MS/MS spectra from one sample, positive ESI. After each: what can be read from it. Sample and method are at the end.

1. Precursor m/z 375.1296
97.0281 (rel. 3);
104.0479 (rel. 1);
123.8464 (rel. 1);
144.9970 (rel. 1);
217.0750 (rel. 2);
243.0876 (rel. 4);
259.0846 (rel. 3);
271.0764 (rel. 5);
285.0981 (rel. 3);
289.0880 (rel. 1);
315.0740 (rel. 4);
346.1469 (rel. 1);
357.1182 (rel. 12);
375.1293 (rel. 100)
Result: Mass differences fit H2O to 357.1182, C5H8O4 to 243.0876. By mass alone: 97.0281 C5H5O2+. Collision energy 15.

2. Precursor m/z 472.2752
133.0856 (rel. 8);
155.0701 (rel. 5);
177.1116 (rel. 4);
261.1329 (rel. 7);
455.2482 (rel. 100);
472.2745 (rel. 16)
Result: Ion C20H42NO11+, likely [M+NH4]+ of C20H38O11; structure open. Estimated probability 0.71. Collision energy 15.
Peaks:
133.0856 C6H13O3+
155.0701 C8H11O3+
177.1116 C8H17O4+
455.2482 C20H39O11+ loss of NH3
472.2745 C20H42NO11+ precursor

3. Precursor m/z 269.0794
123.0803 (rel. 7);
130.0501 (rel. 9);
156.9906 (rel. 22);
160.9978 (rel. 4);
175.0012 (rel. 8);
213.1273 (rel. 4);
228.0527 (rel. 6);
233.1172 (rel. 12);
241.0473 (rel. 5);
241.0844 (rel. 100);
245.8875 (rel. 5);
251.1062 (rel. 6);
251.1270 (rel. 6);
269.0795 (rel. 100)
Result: Mass differences fit CO to 241.0844. By mass alone: 130.0501 C5H8NO3+, 123.0803 C8H11O+. Collision energy 15.

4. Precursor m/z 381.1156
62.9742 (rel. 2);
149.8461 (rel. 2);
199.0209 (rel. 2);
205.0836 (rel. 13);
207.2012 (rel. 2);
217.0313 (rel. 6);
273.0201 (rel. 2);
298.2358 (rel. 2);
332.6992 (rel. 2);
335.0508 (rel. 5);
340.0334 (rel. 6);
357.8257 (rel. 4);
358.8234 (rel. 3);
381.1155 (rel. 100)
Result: Tentative composition C16H22NaO9+. Collision energy 10.

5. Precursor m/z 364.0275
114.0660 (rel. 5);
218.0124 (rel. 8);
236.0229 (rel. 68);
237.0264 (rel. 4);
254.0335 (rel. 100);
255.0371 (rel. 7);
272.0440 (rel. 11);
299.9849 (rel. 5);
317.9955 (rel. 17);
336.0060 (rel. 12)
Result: Ranked ion formulas (unconfirmed): C11H14N3O7S2+ 0.59. If right, neutral C11H13N3O7S2, [M+H]+. If C11H14N3O7S2+: fragments: 254.0335 C7H12NO7S+, 236.0229 C7H10NO6S+, 218.0124 C7H8NO5S+, 114.0660 C4H8N3O+. Collision energy 30.

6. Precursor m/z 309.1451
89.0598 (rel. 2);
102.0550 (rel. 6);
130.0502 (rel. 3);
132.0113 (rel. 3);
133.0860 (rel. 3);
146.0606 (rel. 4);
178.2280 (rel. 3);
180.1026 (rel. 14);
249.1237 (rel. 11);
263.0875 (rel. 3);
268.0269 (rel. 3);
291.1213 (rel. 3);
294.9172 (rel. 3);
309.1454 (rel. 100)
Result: Mass differences fit C2H4O2 to 249.1237, C5H7NO3 to 180.1026. By mass alone: 133.0860 C6H13O3+, 130.0502 C5H8NO3+, 102.0550 C4H8NO2+, 89.0598 C4H9O2+. Ranked ion formulas (unconfirmed): C15H21N2O5+ 0.24. Collision energy 10.

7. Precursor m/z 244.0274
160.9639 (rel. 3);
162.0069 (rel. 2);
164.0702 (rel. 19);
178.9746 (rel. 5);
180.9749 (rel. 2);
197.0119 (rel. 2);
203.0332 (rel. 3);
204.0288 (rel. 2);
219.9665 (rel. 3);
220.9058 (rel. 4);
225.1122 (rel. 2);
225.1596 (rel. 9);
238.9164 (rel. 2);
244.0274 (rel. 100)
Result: The ion is C9H10NO5S+. This scan alone may not settle the call. Collision energy 10.

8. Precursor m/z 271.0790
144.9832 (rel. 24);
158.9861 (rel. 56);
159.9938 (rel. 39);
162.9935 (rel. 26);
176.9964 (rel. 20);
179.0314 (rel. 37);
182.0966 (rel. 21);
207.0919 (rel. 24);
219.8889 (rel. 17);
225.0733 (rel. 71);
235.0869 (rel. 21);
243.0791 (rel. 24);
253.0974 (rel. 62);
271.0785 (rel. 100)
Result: Tentatively CCOC(=O)CC(O)(CC(=O)OCC)C(=O)O or a related isomer (C10H16O7, [M+Na]+). Some main peaks are unassigned, so the spectrum may be mixed. Collision energy 30.

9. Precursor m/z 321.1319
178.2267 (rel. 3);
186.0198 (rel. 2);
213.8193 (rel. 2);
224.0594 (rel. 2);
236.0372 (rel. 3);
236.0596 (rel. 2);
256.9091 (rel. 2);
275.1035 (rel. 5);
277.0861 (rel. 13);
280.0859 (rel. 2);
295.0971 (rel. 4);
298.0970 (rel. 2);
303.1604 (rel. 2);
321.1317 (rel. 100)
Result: Tentative composition C12H26KO7+. This ion alone may not settle the call. Collision energy 15.

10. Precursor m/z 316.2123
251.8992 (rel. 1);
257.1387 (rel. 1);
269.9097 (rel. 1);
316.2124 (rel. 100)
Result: Tentative composition C16H30NO5+. This scan alone may not settle the call. Collision energy 10.

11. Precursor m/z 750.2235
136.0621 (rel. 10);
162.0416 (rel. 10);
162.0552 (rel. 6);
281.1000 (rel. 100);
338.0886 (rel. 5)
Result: By mass alone: 162.0416 C6H4N5O+, 136.0621 C5H6N5+. Collision energy 25.

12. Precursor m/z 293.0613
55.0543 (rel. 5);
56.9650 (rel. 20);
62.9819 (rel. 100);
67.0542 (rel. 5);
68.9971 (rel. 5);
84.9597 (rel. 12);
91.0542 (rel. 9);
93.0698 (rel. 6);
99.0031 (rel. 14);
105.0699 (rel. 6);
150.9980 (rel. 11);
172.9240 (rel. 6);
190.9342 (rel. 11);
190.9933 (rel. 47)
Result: By mass alone: 105.0699 C8H9+, 93.0698 C7H9+, 91.0542 C7H7+, 55.0543 C4H7+. Collision energy 60.

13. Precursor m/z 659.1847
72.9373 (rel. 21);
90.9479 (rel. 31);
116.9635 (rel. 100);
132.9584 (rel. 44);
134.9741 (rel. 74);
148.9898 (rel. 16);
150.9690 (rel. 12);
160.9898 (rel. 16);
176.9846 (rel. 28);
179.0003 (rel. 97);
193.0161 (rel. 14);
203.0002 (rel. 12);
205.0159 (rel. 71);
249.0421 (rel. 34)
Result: Ranked ion formulas (unconfirmed): C23H42NaO16P2+ 0.14. Collision energy 80.

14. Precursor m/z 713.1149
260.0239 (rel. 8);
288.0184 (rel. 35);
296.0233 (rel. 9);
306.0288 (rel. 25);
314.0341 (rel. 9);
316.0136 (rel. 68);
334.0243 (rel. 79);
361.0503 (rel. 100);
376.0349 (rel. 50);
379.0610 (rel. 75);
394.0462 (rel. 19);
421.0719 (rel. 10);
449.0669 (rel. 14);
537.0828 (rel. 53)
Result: Mass differences fit C6H8O6 to 537.0828. Collision energy 25.

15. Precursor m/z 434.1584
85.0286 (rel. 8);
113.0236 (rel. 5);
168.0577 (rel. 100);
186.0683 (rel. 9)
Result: Tentative composition C19H29ClNO8+. Estimated probability 0.70. Collision energy 40.
Peaks:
85.0286 C4H5O2+
113.0236 C5H5O3+
168.0577 C9H11ClN+
186.0683 C9H13ClNO+

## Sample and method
Source given for the study: Homo sapiens
Study: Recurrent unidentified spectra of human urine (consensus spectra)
